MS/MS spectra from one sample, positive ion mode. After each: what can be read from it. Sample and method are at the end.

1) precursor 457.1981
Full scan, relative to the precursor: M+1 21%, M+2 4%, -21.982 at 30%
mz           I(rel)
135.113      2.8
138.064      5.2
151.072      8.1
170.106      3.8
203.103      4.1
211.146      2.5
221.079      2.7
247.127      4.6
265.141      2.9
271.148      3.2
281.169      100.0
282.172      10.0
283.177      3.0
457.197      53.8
Ion formula probably C20H34NaO10+. tR 9.1 min. CE 20.
Assigned peaks: 151.072 = C7H12NaO2+; 203.103 = C11H16NaO2+; 247.127 = C13H20NaO3+; 281.169 = C14H26NaO4+ loss of C6H8O6; 457.197 = precursor

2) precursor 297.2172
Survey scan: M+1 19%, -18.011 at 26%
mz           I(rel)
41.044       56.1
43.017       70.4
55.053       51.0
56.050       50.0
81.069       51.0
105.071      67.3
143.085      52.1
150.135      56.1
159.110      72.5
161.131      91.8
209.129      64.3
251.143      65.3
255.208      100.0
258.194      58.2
Ion formula probably C21H29O+. A better scan would help confirm this. Much of the strong signal is not assigned to this ion. tR 9.1 min. CE 20.

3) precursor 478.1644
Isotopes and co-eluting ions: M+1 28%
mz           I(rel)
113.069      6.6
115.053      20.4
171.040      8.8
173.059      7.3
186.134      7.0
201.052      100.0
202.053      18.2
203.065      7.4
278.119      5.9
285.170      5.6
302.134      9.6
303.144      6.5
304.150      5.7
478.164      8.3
Formula candidates: C18H28N3O12+ (score 0.37, explains 96%). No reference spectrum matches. tR 9.1 min. CE 20.

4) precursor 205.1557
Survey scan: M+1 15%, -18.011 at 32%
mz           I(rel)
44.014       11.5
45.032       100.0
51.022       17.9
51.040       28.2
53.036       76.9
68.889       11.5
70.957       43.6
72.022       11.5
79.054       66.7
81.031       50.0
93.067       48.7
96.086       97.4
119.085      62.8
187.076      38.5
Composition C14H21O+; not identified further. A better scan would help confirm this. Much of the strong signal is not assigned to this ion. tR 9.1 min. CE 20.

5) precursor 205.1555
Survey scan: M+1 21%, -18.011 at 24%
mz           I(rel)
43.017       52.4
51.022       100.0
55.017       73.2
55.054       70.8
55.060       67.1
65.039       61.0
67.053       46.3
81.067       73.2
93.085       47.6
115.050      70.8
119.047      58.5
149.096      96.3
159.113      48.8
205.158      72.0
Ion formula probably C14H21O+. A better scan would help confirm this. tR 9.2 min. CE 20.
Assigned peaks: 43.017 = C2H3O+ loss of C12H18; 51.022 = C4H3+ loss of C10H18O; 55.017 = C3H3O+ loss of C11H18; 55.054 = C4H7+ loss of C10H14O; 65.039 = C5H5+ loss of C9H16O; 67.053 = C5H7+ loss of C9H14O; 119.047 = C8H7O+ loss of C6H14; 149.096 = C10H13O+ loss of C4H8; 205.158 = precursor
Possible structures for C14H20O [M+H]+ (probability): 2-Benzylidene-1-heptanol, CCCCCC(=Cc1ccccc1)CO (0.09); 5-pentyltricyclo[4.3.0.01,4]non-2-en-7-one, CCCCCC1C2C=CC23CCC(=O)C13 (0.03); none of these (0.88)

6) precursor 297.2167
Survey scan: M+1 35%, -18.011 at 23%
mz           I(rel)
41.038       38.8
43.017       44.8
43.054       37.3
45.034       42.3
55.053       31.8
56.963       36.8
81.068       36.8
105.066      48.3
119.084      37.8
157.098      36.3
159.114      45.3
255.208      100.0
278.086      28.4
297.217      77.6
Ion formula probably C21H29O+. A better scan would help confirm this. tR 9.2 min. CE 20.
Assigned peaks: 41.038 = C3H5+; 43.017 = C2H3O+; 43.054 = C3H7+; 45.034 = C2H5O+; 55.053 = C4H7+; 81.068 = C6H9+; 119.084 = C9H11+ loss of C12H18O; 157.098 = C12H13+ loss of C9H16O; 159.114 = C12H15+ loss of C9H14O; 255.208 = C19H27+ loss of C2H2O; 297.217 = precursor

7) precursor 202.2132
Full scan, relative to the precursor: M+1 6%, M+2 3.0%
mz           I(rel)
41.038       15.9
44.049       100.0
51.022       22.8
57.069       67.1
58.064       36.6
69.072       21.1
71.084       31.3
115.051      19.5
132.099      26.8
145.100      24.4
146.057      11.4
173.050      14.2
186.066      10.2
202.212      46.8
Ion C12H28NO+, likely [M+H]+ of C12H27NO; structure open. A better scan would help confirm this. tR 9.2 min. CE 20.
Assigned peaks: 41.038 = C3H5+ loss of C9H23NO; 44.049 = C2H6N+ loss of C10H22O; 57.069 = C4H9+ loss of C8H19NO; 58.064 = C3H8N+ loss of C9H20O; 71.084 = C5H11+ loss of C7H17NO

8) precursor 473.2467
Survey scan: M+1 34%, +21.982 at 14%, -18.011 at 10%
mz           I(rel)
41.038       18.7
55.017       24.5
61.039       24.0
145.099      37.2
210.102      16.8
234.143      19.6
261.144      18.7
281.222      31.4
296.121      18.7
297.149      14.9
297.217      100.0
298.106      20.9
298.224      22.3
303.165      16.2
Ion formula probably C27H37O7+. A better scan would help confirm this. tR 9.2 min. CE 20.
Assigned peaks: 41.038 = C3H5+; 55.017 = C3H3O+; 145.099 = C11H13+; 261.144 = C16H21O3+; 281.222 = C21H29+ loss of C6H8O7; 297.149 = C19H21O3+ loss of C8H16O4; 297.217 = C21H29O+ loss of C6H8O6

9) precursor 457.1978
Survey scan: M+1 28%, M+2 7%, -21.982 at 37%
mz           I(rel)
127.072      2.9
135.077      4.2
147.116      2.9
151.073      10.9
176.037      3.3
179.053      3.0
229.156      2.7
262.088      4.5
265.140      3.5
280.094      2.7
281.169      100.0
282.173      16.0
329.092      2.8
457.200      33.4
Precursor loses C6H8O6 to 281.169. Formula: undetermined. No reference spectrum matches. tR 9.2 min. CE 20.

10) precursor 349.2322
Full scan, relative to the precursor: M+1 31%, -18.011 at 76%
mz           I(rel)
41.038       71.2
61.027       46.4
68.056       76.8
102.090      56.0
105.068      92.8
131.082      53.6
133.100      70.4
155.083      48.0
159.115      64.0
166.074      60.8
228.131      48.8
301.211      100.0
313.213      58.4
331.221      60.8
Composition C21H33O4+; not identified further. A better scan would help confirm this. tR 9.2 min. CE 20.

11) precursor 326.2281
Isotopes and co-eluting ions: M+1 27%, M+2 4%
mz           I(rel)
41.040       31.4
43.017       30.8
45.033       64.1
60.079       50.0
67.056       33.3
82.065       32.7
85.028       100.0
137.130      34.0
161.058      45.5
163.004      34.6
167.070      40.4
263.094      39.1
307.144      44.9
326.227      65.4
By mass alone: 82.065 C5H8N+, 67.056 C5H7+, 60.079 C3H10N+, 45.033 C2H5O+, 43.017 C2H3O+, 41.040 C3H5+. Formula: undetermined. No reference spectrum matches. tR 9.2 min. CE 20.

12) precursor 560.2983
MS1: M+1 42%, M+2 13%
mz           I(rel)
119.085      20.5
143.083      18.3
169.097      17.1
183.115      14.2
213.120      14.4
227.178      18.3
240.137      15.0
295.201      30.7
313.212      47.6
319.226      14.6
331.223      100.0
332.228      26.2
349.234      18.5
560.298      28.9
Ion formula probably C27H46NO11+. This ion alone may not settle the call. tR 9.2 min. CE 20.
Assigned peaks: 119.085 = C9H11+; 143.083 = C11H11+; 183.115 = C14H15+; 227.178 = C17H23+; 240.137 = C16H18NO+; 295.201 = C21H27O+; 319.226 = C20H31O3+; 331.223 = C21H31O3+; 349.234 = C21H33O4+; 560.298 = precursor

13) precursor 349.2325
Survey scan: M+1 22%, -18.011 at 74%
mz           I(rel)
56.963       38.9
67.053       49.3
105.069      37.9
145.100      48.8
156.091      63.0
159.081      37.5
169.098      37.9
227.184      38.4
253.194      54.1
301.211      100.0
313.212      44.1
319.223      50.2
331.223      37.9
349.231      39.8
Composition C21H33O4+; not identified further. A better scan would help confirm this. tR 9.2 min. CE 20.
Assigned peaks: 67.053 = C5H7+; 105.069 = C8H9+; 145.100 = C11H13+; 159.081 = C11H11O+ loss of C10H22O3; 253.194 = C19H25+ loss of C2H8O4; 313.212 = C21H29O2+ loss of 2 H2O; 319.223 = C20H31O3+ loss of CH2O; 331.223 = C21H31O3+ loss of H2O
Possible structures for C21H32O4 [M+H]+ (probability): Alfadolone, CC12CC(=O)C3C(CCC4CC(O)CCC43C)C1CCC2C(=O)CO (0.29); CC(=O)C1(O)CCC2C3CCC4CC(O)CCC4(C)C3C(=O)CC21C (0.15); 5beta-dihydrocorticosterone, CC12CC(O)C3C(CCC4CC(=O)CCC43C)C1CCC2C(=O)CO (0.12); none of these (0.44)

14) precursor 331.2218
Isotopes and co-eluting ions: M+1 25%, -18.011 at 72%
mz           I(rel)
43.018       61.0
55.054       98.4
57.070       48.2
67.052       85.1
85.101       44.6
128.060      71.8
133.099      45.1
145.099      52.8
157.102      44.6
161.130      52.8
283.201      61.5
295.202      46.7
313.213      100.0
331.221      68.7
Precursor loses H2O to 313.213, 2 H2O to 295.202. Formula candidates: C16H31N2O5+ (score 0.73, explains 87%); C19H32NaO3+ (score 0.27, explains 87%). Top candidate: [M+H]+ of C16H30N2O5. Under C16H31N2O5+: main product ions: 313.213 C16H29N2O4+, 295.202 C16H27N2O3+, 283.201 C15H27N2O3+, 161.130 C7H17N2O2+, 145.099 C11H13+, 133.099 C10H13+, 85.101 C6H13+, 67.052 C5H7+, 57.070 C4H9+, 55.054 C4H7+, 43.018 C2H3O+. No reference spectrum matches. tR 9.2 min. CE 20.

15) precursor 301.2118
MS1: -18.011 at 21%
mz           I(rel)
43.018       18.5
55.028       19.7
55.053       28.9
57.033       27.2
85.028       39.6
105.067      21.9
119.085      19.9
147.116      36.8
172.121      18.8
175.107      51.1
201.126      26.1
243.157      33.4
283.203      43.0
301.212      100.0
Composition C20H29O2+; not identified further. A better scan would help confirm this. tR 9.2 min. CE 20.

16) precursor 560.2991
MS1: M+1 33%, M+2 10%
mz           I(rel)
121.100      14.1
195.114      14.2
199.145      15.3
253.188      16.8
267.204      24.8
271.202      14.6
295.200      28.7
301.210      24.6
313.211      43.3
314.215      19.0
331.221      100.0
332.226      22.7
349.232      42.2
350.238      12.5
Ion formula probably C27H46NO11+. This ion alone may not settle the call. tR 9.2 min. CE 20.
Assigned peaks: 121.100 = C9H13+; 195.114 = C15H15+; 271.202 = C19H27O+; 331.221 = C21H31O3+; 349.232 = C21H33O4+

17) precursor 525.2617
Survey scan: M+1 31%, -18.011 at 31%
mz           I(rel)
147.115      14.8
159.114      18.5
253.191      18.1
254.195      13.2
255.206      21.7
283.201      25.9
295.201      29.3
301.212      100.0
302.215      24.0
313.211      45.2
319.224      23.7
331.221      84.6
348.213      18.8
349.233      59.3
Ion formula probably C27H41O10+. This ion alone may not settle the call. tR 9.2 min. CE 20.
Assigned peaks: 147.115 = C11H15+; 159.114 = C12H15+; 253.191 = C19H25+; 255.206 = C19H27+; 283.201 = C20H27O+; 295.201 = C21H27O+; 301.212 = C20H29O2+; 313.211 = C21H29O2+; 319.224 = C20H31O3+; 331.221 = C21H31O3+ loss of C6H10O7; 349.233 = C21H33O4+ loss of C6H8O6

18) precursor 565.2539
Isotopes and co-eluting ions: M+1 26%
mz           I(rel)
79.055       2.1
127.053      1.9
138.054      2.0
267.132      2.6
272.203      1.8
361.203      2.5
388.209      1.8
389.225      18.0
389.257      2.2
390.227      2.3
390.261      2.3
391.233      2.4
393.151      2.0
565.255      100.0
Ion formula probably C27H42NaO11+. A better scan would help confirm this. tR 9.2 min. CE 20.
Assigned peaks: 79.055 = C6H7+; 267.132 = C16H20NaO2+; 361.203 = C21H29O5+; 389.225 = C21H34NaO5+ loss of C6H8O6; 391.233 = C19H35O8+ loss of C8H7NaO3; 565.255 = precursor

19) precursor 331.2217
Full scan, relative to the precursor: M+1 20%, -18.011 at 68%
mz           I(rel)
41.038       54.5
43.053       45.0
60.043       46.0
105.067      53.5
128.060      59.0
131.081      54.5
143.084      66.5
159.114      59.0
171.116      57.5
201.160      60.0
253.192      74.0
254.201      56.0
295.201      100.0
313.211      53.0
Composition C21H31O3+; not identified further. A better scan would help confirm this. tR 9.2 min. CE 20.
Assigned peaks: 41.038 = C3H5+; 43.053 = C3H7+; 143.084 = C11H11+ loss of C10H20O3; 171.116 = C13H15+ loss of C8H16O3; 253.192 = C19H25+ loss of C2H6O3; 295.201 = C21H27O+ loss of 2 H2O; 313.211 = C21H29O2+ loss of H2O

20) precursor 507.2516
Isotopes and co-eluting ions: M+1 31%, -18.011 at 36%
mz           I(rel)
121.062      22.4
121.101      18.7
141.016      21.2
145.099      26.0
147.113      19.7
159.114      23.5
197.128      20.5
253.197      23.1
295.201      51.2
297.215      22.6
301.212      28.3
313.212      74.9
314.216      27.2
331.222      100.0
Ion formula probably C27H39O9+. This ion alone may not settle the call. tR 9.2 min. CE 20.
Assigned peaks: 121.101 = C9H13+; 141.016 = C6H5O4+; 145.099 = C11H13+; 253.197 = C19H25+; 295.201 = C21H27O+; 301.212 = C20H29O2+; 313.212 = C21H29O2+ loss of C6H10O7; 331.222 = C21H31O3+ loss of C6H8O6

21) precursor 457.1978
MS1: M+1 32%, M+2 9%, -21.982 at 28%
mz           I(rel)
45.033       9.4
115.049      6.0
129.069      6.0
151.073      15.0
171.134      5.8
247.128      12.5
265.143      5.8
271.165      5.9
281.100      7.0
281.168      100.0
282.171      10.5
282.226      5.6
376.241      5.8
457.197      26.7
Precursor loses C6H8O6 to 281.168. By mass alone: 45.033 C2H5O+. Formula: undetermined. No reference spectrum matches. tR 9.2 min. CE 20.

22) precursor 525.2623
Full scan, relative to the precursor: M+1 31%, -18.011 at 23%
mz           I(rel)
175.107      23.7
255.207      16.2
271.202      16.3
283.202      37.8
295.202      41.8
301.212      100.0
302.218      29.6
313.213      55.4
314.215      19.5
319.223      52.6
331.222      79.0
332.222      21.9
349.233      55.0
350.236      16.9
Ion C27H41O10+, likely [M+H]+ of C27H40O10; structure open. Likely class: Steroids and steroid derivatives. tR 9.2 min. CE 20.
Assigned peaks: 255.207 = C19H27+; 271.202 = C19H27O+; 283.202 = C20H27O+; 295.202 = C21H27O+; 301.212 = C20H29O2+; 313.213 = C21H29O2+; 319.223 = C20H31O3+; 331.222 = C21H31O3+ loss of C6H10O7; 349.233 = C21H33O4+ loss of C6H8O6
Possible structures for C27H40O10 [M+H]+ (probability): CC12CC(=O)C3C(CCC4CC(O)CCC43C)C1CCC2C(=O)COC1OC(C(=O)O)C(O)C(O)C1O (0.08); CC12CC(=O)C3C(CCC4CC(OC5OC(C(=O)O)C(O)C(O)C5O)CCC43C)C1CCC2C(=O)CO (0.07); CC12CCC(=O)CC1CCC1C2CCC2(C)C1CCC2(O)C(=O)COC1OC(C(=O)O)C(O)C(O)C1O (in silico) (0.03); none of these (0.82)

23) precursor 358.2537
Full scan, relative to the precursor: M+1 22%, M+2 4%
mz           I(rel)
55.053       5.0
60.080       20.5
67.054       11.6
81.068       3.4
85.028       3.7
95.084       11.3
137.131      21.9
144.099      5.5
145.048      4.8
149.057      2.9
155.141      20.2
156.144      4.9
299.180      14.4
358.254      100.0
A weak lead: CAR 12:1;O, C19H35NO5, [M+H]+. tR 9.2 min. CE 20.
Assigned peaks: 55.053 = C4H7+; 60.080 = C3H10N+; 67.054 = C5H7+; 81.068 = C6H9+; 85.028 = C4H5O2+; 95.084 = C7H11+; 137.131 = C10H17+; 144.099 = C7H14NO2+; 145.048 = C6H9O4+; 149.057 = C9H9O2+; 155.141 = C10H19O+; 358.254 = precursor

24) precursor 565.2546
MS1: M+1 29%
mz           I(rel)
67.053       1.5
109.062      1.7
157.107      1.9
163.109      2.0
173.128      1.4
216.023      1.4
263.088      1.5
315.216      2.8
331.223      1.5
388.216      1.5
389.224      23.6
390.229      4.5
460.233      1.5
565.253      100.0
Ion formula probably C27H42NaO11+. A better scan would help confirm this. tR 9.2 min. CE 20.
Assigned peaks: 109.062 = C5H10NaO+; 389.224 = C21H34NaO5+ loss of C6H8O6; 565.253 = precursor

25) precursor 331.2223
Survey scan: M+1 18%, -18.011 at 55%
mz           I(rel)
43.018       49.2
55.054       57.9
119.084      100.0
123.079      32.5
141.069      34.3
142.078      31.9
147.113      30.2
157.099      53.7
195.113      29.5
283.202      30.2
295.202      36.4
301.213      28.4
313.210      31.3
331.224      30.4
Composition C21H31O3+; not identified further. A better scan would help confirm this. tR 9.2 min. CE 20.
Assigned peaks: 43.018 = C2H3O+; 55.054 = C4H7+; 119.084 = C9H11+; 123.079 = C8H11O+; 141.069 = C11H9+ loss of C10H22O3; 157.099 = C12H13+ loss of C9H18O3; 283.202 = C20H27O+ loss of CH4O2; 295.202 = C21H27O+ loss of 2 H2O; 301.213 = C20H29O2+ loss of CH2O; 331.224 = precursor
Possible structures for C21H30O3 [M+H]+ (probability): Bezisterim, C#CC1(O)CCC2C3C(O)C=C4CC(O)CCC4(C)C3CCC21C (0.12); CC1OC(=O)C23CCC4C(CC=C5CC(O)CCC54C)C2CCC13 (0.04); none of these (0.84)

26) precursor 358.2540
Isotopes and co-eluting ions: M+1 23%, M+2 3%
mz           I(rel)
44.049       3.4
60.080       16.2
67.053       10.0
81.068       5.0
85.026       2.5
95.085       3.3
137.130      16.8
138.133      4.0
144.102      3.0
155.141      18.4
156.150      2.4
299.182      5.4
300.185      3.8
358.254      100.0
A weak lead: CAR 12:1;O, C19H35NO5, [M+H]+. tR 9.2 min. CE 20.
Assigned peaks: 44.049 = C2H6N+; 60.080 = C3H10N+; 67.053 = C5H7+; 81.068 = C6H9+; 85.026 = C4H5O2+; 95.085 = C7H11+; 137.130 = C10H17+; 144.102 = C7H14NO2+; 155.141 = C10H19O+; 299.182 = C16H27O5+ loss of C3H9N; 358.254 = precursor

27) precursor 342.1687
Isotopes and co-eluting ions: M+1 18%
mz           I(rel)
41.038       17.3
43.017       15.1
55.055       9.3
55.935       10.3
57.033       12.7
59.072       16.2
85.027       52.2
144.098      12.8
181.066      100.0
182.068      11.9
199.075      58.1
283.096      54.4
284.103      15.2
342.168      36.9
Ion formula probably C20H24NO4+. A better scan would help confirm this. tR 9.2 min. CE 20.
Assigned peaks: 41.038 = C3H5+; 43.017 = C2H3O+; 55.055 = C4H7+; 57.033 = C3H5O+; 85.027 = C4H5O2+; 181.066 = C13H9O+ loss of C7H15NO3; 199.075 = C13H11O2+ loss of C7H13NO2; 283.096 = C17H15O4+ loss of C3H9N; 342.168 = precursor

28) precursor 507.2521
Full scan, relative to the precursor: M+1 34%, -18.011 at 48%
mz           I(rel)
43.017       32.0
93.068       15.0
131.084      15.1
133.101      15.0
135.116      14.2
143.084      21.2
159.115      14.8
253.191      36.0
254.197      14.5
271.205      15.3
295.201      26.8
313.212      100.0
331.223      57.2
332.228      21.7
Ion formula probably C27H39O9+. This ion alone may not settle the call. tR 9.2 min. CE 20.
Assigned peaks: 43.017 = C2H3O+; 93.068 = C7H9+; 131.084 = C10H11+; 133.101 = C10H13+; 135.116 = C10H15+; 143.084 = C11H11+; 159.115 = C12H15+; 253.191 = C19H25+; 271.205 = C19H27O+; 295.201 = C21H27O+; 313.212 = C21H29O2+ loss of C6H10O7; 331.223 = C21H31O3+ loss of C6H8O6

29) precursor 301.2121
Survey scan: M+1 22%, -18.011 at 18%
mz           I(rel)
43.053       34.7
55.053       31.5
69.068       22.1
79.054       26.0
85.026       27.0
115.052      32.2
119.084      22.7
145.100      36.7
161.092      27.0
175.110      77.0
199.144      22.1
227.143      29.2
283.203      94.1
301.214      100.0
Composition C20H29O2+; not identified further. A better scan would help confirm this. tR 9.2 min. CE 20.
Assigned peaks: 43.053 = C3H7+; 55.053 = C4H7+; 69.068 = C5H9+; 79.054 = C6H7+; 115.052 = C9H7+ loss of C11H22O2; 119.084 = C9H11+ loss of C11H18O2; 145.100 = C11H13+ loss of C9H16O2; 175.110 = C12H15O+ loss of C8H14O; 227.143 = C16H19O+ loss of C4H10O; 283.203 = C20H27O+ loss of H2O; 301.214 = precursor
Possible structures for C20H28O2 [M+H]+ (probability): 11-cis-3-hydroxyretinal, CC(C=CC=C(C)C=CC1=C(C)CC(O)CC1(C)C)=CC=O (0.21); Oryzalexin C, C=CC1(C)C=C2C(=O)CC3C(C)(C)C(=O)CCC3(C)C2CC1 (0.10); C=C1C(=O)C2CC3=C(C1C2)C1(C)C(O)CCC(C)(C)C1CC3 (0.04); C=C1CC23CCC4C(C)(C)CCC(O)C4(C)C2=CC(=O)C1C3 (0.03); none of these (0.62)

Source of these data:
Organism or sample type: Homo sapiens
Acquired on: Bruker TIMS tof MS
Extract: untreated raw urine
Material: urine
This injection: factor: Metabolite peak Area; sample source: Urine; chromatography: Reversed phase; Bruker Intensity Solo 1.8 C18-2 (2.1 × 100 mm 1.8 μm 90 Å)
Title: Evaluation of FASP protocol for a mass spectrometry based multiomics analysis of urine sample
